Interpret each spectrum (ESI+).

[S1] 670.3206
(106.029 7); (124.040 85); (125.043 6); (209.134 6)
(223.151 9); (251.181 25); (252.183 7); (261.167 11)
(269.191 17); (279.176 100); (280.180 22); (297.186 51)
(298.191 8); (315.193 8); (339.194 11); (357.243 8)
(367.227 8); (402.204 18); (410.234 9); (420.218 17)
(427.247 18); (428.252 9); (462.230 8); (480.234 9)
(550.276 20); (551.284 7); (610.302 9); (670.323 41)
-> Ion C36H48NO11+, likely [M+H]+ of C36H47NO11; structure open. This scan alone may not settle the call. Estimated probability 0.84. Eluted at 469 s.
Peak assignments: 106.029: C6H4NO+ | 124.040: C6H6NO2+ | 209.134: C16H17+ | 251.181: C19H23+ | 261.167: C13H25O5+ | 269.191: C19H25O+ | 279.176: C20H23O+ | 297.186: C20H25O2+ | 315.193: C20H27O3+ | 339.194: C22H27O3+ | 357.243: C23H33O3+ | 367.227: C24H31O3+ | 402.204: C26H28NO3+ | 427.247: C26H35O5+ | 480.234: C28H34NO6+ | 550.276: C32H40NO7+ | 551.284: C29H43O10+ | 610.302: C34H44NO9+ loss of C2H4O2 | 670.323: precursor

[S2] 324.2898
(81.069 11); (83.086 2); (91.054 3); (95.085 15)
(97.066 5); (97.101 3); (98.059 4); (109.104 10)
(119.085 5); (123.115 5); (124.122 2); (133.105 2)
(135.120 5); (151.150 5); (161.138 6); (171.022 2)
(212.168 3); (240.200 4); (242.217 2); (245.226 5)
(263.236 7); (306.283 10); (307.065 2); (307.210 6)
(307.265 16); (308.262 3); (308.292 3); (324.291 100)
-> Composition C20H38NO2+; not identified further. Eluted at 494 s.

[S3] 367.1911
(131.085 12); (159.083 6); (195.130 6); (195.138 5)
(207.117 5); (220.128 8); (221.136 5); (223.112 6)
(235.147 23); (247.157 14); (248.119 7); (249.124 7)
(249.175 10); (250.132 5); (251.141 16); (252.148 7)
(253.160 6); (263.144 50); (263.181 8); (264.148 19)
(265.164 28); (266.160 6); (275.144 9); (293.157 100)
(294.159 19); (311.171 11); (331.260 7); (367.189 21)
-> Composition C23H27O4+; not identified further. Some main peaks are unassigned, so the spectrum may be mixed. Eluted at 467 s.

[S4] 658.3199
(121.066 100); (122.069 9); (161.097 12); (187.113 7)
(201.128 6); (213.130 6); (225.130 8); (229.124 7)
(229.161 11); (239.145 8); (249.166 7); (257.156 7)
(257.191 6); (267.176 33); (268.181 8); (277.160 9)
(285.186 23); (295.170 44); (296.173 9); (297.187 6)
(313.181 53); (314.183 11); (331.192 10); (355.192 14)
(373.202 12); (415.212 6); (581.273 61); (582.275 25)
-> Tentative composition C35H48NO11+. This ion alone may not settle the call. Estimated probability 0.70. Eluted at 462 s.
Peak assignments: 121.066: C8H9O+ | 161.097: C11H13O+ | 187.113: C13H15O+ | 201.128: C14H17O+ | 225.130: C16H17O+ | 229.124: C15H17O2+ | 239.145: C17H19O+ | 249.166: C19H21+ | 257.156: C17H21O2+ | 257.191: C18H25O+ | 267.176: C19H23O+ | 277.160: C20H21O+ | 285.186: C19H25O2+ | 295.170: C20H23O2+ | 313.181: C20H25O3+ | 581.273: C33H41O9+ loss of C2H7NO2

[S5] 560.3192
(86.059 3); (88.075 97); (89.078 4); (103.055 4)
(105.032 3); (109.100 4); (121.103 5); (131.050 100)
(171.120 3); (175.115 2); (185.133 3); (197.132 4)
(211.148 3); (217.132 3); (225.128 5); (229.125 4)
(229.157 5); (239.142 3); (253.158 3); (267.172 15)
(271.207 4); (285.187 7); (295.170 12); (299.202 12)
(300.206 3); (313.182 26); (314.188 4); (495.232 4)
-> Fragments with one fitting formula: 88.075 C4H10NO+. Formula candidates: C31H46NO8+ 0.14. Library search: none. Eluted at 456 s.

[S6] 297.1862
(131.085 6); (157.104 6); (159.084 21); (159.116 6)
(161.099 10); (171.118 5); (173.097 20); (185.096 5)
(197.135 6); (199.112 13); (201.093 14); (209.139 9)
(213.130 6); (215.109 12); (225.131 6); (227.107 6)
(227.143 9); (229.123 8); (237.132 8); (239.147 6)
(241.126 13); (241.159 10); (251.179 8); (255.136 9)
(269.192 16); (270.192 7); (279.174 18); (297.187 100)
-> Composition C20H25O2+; not identified further. This scan alone may not settle the call. Estimated probability 0.94. Eluted at 472 s.
Peak assignments: 131.085: C10H11+ | 159.116: C12H15+ | 171.118: C13H15+ | 173.097: C12H13O+ | 185.096: C13H13O+ | 199.112: C14H15O+ loss of C6H10O | 201.093: C13H13O2+ loss of C7H12 | 227.107: C15H15O2+ loss of C5H10 | 227.143: C16H19O+ loss of C4H6O | 229.123: C15H17O2+ loss of C5H8 | 241.159: C17H21O+ loss of C3H4O | 251.179: C19H23+ loss of CH2O2 | 255.136: C17H19O2+ loss of C3H6 | 269.192: C19H25O+ loss of CO | 279.174: C20H23O+ loss of H2O | 297.187: precursor

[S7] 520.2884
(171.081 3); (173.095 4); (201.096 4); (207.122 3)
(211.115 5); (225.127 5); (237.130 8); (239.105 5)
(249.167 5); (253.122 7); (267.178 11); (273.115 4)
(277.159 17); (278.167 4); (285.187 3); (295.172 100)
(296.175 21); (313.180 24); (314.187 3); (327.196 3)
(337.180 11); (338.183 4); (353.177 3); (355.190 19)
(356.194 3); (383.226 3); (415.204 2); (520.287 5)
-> Ion C28H42NO8+, likely [M+NH4]+ of C28H38O8; structure open. Likely class: Prenol lipids. Estimated probability 0.81. Eluted at 500 s.
Peak assignments: 173.095: C12H13O+ | 211.115: C8H19O6+ | 225.127: C16H17O+ | 237.130: C10H21O6+ | 239.105: C16H15O2+ | 249.167: C12H25O5+ | 253.122: C17H17O2+ | 267.178: C12H27O6+ | 277.159: C20H21O+ | 313.180: C20H25O3+ | 355.190: C22H27O4+ | 520.287: precursor

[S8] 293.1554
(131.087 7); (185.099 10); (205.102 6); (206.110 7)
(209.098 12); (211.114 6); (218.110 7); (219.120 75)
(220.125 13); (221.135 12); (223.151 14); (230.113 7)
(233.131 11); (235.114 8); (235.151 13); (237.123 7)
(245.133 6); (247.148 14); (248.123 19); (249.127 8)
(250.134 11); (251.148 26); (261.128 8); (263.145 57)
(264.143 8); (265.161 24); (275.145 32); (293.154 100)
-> Composition C20H21O2+; not identified further. Eluted at 526 s.

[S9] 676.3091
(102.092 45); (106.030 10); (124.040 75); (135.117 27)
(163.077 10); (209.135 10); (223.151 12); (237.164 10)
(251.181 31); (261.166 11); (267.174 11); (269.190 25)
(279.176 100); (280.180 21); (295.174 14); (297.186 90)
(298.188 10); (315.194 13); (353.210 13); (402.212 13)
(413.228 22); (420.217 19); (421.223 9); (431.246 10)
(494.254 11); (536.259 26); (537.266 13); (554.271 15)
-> Ion C38H46NO10+, likely [M+H]+ of C38H45NO10; structure open. Estimated probability 0.79. Eluted at 465 s.
Peak assignments: 102.092: C5H12NO+ | 106.030: C6H4NO+ | 124.040: C6H6NO2+ | 135.117: C10H15+ | 237.164: C18H21+ | 251.181: C19H23+ | 261.166: C20H21+ | 267.174: C19H23O+ | 269.190: C19H25O+ | 279.176: C20H23O+ | 295.174: C13H27O7+ | 297.186: C20H25O2+ | 315.194: C20H27O3+ | 353.210: C23H29O3+ | 402.212: C19H32NO8+ | 413.228: C25H33O5+ | 420.217: C26H30NO4+ | 494.254: C29H36NO6+ | 536.259: C31H38NO7+ | 554.271: C31H40NO8+

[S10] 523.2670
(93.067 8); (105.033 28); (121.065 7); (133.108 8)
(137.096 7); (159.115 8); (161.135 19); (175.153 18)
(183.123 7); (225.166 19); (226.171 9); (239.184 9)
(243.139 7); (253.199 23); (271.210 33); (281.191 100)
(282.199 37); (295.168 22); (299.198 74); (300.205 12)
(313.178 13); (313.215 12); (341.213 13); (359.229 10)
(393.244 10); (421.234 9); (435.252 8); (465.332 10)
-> Tentative composition C31H39O7+. Estimated probability 0.57. Eluted at 530 s.
Peak assignments: 105.033: C7H5O+ | 121.065: C8H9O+ | 137.096: C9H13O+ | 159.115: C12H15+ | 225.166: C17H21+ | 243.139: C16H19O2+ | 281.191: C20H25O+ | 295.168: C20H23O2+ | 299.198: C20H27O2+ | 313.178: C20H25O3+ | 313.215: C21H29O2+ | 341.213: C22H29O3+ | 393.244: C26H33O3+ | 421.234: C27H33O4+ | 435.252: C28H35O4+ loss of C3H4O3

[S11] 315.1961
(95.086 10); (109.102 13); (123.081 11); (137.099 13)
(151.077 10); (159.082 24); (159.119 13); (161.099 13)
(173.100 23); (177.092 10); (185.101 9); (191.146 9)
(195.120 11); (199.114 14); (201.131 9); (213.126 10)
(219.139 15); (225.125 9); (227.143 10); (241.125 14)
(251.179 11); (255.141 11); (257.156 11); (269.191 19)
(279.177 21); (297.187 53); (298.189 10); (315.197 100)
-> Composition C20H27O3+; not identified further. This scan alone may not settle the call. Estimated probability 0.96. Eluted at 478 s.
Peak assignments: 95.086: C7H11+ | 109.102: C8H13+ | 123.081: C8H11O+ | 177.092: C11H13O2+ | 213.126: C15H17O+ | 219.139: C14H19O2+ loss of C6H8O | 225.125: C16H17O+ loss of C4H10O2 | 227.143: C16H19O+ loss of C4H8O2 | 251.179: C19H23+ loss of CH2O2 + H2O | 257.156: C17H21O2+ loss of C3H6O | 269.191: C19H25O+ loss of CH2O2 | 297.187: C20H25O2+ loss of H2O | 315.197: precursor

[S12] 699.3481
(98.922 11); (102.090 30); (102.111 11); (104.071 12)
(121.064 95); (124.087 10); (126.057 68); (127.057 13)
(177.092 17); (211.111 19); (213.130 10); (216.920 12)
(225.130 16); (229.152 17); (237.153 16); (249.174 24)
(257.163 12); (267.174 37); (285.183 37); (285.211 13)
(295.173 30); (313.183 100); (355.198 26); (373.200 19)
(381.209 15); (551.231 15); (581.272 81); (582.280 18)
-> Tentative composition C37H51N2O11+. This ion alone may not settle the call. Estimated probability 0.85. Eluted at 469 s.
Peak assignments: 102.090: C5H12NO+ | 104.071: C4H10NO2+ | 121.064: C8H9O+ | 177.092: C11H13O2+ | 211.111: C15H15O+ | 225.130: C9H21O6+ | 229.152: C11H21N2O3+ | 257.163: C16H21N2O+ | 267.174: C19H23O+ | 295.173: C13H27O7+ | 313.183: C13H29O8+ | 582.280: C36H40NO6+

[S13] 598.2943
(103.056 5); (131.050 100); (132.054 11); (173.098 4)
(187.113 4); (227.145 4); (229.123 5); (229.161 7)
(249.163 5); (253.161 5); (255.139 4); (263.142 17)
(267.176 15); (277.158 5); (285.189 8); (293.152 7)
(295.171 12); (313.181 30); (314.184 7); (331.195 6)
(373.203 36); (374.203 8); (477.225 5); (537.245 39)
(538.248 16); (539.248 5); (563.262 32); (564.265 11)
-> Tentative composition C33H44NO9+. This scan alone may not settle the call. Estimated probability 0.70. Eluted at 472 s.
Peak assignments: 103.056: C8H7+ | 131.050: C9H7O+ | 173.098: C12H13O+ | 187.113: C13H15O+ | 227.145: C16H19O+ | 229.123: C15H17O2+ | 249.163: C19H21+ | 253.161: C11H25O6+ | 263.142: C19H19O+ | 267.176: C19H23O+ | 277.158: C20H21O+ | 293.152: C20H21O2+ | 313.181: C20H25O3+ | 477.225: C29H33O6+ | 537.245: C31H37O8+ loss of C2H7NO | 563.262: C33H39O8+ loss of H2O + NH3

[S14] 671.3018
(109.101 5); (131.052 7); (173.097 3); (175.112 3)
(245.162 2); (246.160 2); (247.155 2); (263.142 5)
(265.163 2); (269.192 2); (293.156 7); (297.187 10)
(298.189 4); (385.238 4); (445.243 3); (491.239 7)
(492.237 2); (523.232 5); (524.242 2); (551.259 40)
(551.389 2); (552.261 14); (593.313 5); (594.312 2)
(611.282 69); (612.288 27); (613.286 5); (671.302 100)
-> Ion C34H48NaO12+, likely [M+Na]+ of C34H48O12; structure open. Estimated probability 0.77. Eluted at 505 s.
Peak assignments: 109.101: C8H13+ | 173.097: C12H13O+ | 175.112: C12H15O+ | 491.239: C28H36NaO6+ | 523.232: C28H36NaO8+ | 593.313: C33H46NaO8+ loss of CH2O4 | 611.282: C32H44NaO10+ loss of C2H4O2 | 671.302: precursor

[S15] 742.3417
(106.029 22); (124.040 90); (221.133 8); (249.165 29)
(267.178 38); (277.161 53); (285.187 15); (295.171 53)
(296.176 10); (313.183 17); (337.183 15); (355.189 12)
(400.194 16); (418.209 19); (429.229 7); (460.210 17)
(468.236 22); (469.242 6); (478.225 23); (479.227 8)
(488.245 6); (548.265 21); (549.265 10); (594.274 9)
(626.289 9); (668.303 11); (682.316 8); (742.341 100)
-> Ion C39H52NO13+, likely [M+H]+ of C39H51NO13; structure open. Estimated probability 0.90. Eluted at 477 s.
Peak assignments: 106.029: C6H4NO+ | 124.040: C6H6NO2+ | 221.133: C17H17+ | 249.165: C19H21+ | 267.178: C12H27O6+ | 277.161: C20H21O+ | 285.187: C19H25O2+ | 337.183: C15H29O8+ | 355.189: C22H27O4+ | 418.209: C19H32NO9+ | 460.210: C28H30NO5+ | 468.236: C27H34NO6+ | 594.274: C33H40NO9+ | 626.289: C34H44NO10+ | 668.303: C36H46NO11+ loss of C3H6O2 | 682.316: C37H48NO11+ loss of C2H4O2 | 742.341: precursor

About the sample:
Mass spectrometer: Maxis II q-TOF
Preparation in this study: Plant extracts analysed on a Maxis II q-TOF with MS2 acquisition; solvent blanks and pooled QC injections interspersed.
Run type: pooled QC
Project: Various plant parts
Accession: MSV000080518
